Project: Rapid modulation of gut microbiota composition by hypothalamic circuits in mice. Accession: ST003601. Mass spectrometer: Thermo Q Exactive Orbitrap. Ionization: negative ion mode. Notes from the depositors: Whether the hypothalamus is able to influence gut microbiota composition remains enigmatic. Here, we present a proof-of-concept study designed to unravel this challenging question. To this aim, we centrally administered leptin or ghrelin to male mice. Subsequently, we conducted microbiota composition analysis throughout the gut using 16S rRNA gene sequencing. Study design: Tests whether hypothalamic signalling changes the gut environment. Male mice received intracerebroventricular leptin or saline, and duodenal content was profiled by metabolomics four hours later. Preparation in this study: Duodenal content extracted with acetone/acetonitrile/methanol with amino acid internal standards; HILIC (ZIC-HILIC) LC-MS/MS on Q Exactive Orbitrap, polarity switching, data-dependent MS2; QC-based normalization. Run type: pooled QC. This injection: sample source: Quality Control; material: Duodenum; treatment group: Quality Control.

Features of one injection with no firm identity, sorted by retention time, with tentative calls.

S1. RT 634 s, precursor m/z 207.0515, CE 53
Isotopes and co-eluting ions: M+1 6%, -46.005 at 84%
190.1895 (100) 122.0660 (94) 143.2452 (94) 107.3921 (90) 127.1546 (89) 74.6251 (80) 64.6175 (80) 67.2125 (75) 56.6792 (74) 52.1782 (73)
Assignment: Best ion formula, uncertain: C7H11O7-. This scan alone may not settle the call. Much of the strong signal is not assigned to this ion.

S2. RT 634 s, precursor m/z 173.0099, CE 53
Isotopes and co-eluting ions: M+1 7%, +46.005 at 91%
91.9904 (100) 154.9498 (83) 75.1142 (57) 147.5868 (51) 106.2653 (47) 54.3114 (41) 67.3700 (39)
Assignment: Reads as inorganic or metal-containing ion. This scan alone may not settle the call. Confidence 0.78.

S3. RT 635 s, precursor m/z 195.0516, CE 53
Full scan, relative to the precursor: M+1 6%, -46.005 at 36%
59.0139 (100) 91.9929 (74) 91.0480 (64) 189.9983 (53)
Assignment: Best ion formula, uncertain: C6H11O7-. This scan alone may not settle the call. Much of the strong signal is not assigned to this ion.
